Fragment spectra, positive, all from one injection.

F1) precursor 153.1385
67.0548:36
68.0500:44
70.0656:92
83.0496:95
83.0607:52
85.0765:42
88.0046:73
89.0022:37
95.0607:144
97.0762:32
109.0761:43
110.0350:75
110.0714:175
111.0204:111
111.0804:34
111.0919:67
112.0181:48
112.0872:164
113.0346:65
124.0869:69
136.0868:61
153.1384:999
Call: Ion formula C9H17N2+; adduct and structure open. A better scan would help confirm this. It comes off at 4.7 min.

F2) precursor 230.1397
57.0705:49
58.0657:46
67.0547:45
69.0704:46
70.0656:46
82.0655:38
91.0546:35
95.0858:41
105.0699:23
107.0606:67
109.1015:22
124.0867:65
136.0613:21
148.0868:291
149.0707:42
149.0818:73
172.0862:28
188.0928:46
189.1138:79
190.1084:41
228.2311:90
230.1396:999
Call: Likely formula C12H15N5 ([M+H]+, ion C12H16N5+). A better scan would help confirm this. It comes off at 4.8 min.
Annotated peaks: 230.1396: C12H16N5+ precursor | 190.1084: C9H12N5+ | 189.1138: C10H13N4+ | 188.0928: C9H10N5+ | 149.0818: C7H9N4+ | 149.0707: C6H7N5+• | 148.0868: C8H10N3+ | 136.0613: C5H6N5+ | 124.0867: C6H10N3+ | 109.1015: C8H13+ | 107.0606: C6H7N2+ | 105.0699: C8H9+ | 95.0858: C7H11+ | 91.0546: C7H7+ | 82.0655: C5H8N+ | 70.0656: C4H8N+ | 69.0704: C5H9+ | 67.0547: C5H7+ | 58.0657: C3H8N+ | 57.0705: C4H9+

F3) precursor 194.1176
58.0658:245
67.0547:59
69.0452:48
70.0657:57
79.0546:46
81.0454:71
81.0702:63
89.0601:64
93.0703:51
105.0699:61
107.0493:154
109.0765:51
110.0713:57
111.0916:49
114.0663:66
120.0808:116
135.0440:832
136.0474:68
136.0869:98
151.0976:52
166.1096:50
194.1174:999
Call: Likely formula C11H15NO2 ([M+H]+, ion C11H16NO2+). It comes off at 4.7 min.
Annotated peaks: 194.1174: C11H16NO2+ precursor | 135.0440: C8H7O2+ | 120.0808: C8H10N+ | 107.0493: C7H7O+ | 105.0699: C8H9+ | 93.0703: C7H9+ | 81.0702: C6H9+ | 79.0546: C6H7+ | 70.0657: C4H8N+ | 67.0547: C5H7+ | 58.0658: C3H8N+

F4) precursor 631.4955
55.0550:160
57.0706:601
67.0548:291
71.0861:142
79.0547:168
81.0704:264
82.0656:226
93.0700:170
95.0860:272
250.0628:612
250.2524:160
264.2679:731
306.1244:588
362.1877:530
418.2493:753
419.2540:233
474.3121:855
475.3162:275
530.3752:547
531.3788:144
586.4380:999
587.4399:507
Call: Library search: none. Formula: undetermined. Precursor loses C2H7N to 586.4380. Fragments with one fitting formula: 95.0860 C7H11+, 93.0700 C7H9+, 82.0656 C5H8N+, 81.0704 C6H9+, 79.0547 C6H7+, 71.0861 C5H11+, 67.0548 C5H7+, 57.0706 C4H9+, 55.0550 C4H7+. It comes off at 4.7 min.

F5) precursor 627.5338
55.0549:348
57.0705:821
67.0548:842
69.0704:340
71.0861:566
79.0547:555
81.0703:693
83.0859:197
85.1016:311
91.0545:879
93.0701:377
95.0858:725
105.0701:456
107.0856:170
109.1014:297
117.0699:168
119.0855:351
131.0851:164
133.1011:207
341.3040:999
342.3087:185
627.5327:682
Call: Ion formula probably C41H71O4+. It comes off at 4.7 min.
Annotated peaks: 627.5327: C41H71O4+ precursor | 133.1011: C10H13+ | 131.0851: C10H11+ | 119.0855: C9H11+ | 117.0699: C9H9+ | 109.1014: C8H13+ | 107.0856: C8H11+ | 105.0701: C8H9+ | 95.0858: C7H11+ | 93.0701: C7H9+ | 91.0545: C7H7+ | 85.1016: C6H13+ | 83.0859: C6H11+ | 81.0703: C6H9+ | 79.0547: C6H7+ | 71.0861: C5H11+ | 69.0704: C5H9+ | 67.0548: C5H7+ | 57.0705: C4H9+ | 55.0549: C4H7+

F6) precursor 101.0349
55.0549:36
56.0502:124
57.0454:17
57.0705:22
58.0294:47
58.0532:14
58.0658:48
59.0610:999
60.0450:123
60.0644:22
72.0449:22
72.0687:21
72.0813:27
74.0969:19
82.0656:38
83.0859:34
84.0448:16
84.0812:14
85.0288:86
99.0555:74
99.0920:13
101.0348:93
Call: Likely formula C3H4N2O2 ([M+H]+, ion C3H5N2O2+). Much of the strong signal is not assigned to this ion. It comes off at 4.7 min.

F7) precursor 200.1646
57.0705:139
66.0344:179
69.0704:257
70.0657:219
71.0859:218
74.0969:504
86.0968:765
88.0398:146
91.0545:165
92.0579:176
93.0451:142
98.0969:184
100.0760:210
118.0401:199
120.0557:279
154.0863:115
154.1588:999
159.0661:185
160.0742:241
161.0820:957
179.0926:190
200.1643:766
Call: Likely formula C11H21NO2 ([M+H]+, ion C11H22NO2+). It comes off at 4.7 min.
Annotated peaks: 200.1643: C11H22NO2+ precursor | 154.1588: C10H20N+ | 100.0760: C5H10NO+ | 98.0969: C6H12N+ | 91.0545: C7H7+ | 88.0398: C3H6NO2+ | 86.0968: C5H12N+ | 74.0969: C4H12N+ | 71.0859: C5H11+ | 70.0657: C4H8N+ | 69.0704: C5H9+ | 66.0344: C4H4N+ | 57.0705: C4H9+

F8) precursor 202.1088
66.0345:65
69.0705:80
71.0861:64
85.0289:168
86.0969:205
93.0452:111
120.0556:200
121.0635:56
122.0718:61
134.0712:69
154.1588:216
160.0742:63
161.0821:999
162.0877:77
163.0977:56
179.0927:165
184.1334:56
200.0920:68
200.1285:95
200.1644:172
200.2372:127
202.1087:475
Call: Ion formula probably C10H12N5+. A better scan would help confirm this. It comes off at 4.8 min.
Annotated peaks: 202.1087: C10H12N5+ precursor | 163.0977: C8H11N4+ | 161.0821: C8H9N4+ | 134.0712: C7H8N3+ | 122.0718: C6H8N3+ | 120.0556: C6H6N3+ | 93.0452: C5H5N2+ | 69.0705: C5H9+ | 66.0345: C4H4N+

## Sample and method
Species: Mus musculus
Instrument: Q Exactive Plus
Preparation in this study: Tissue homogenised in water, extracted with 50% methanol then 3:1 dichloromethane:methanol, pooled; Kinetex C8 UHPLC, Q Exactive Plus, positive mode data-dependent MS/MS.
This injection: treatment: uninfected, no treatment; time: 17 days after infection; strain: C3H/HeJ; method: C8 column, positive mode, Q Exactive Plus; material: oesophagus; health: healthy
Data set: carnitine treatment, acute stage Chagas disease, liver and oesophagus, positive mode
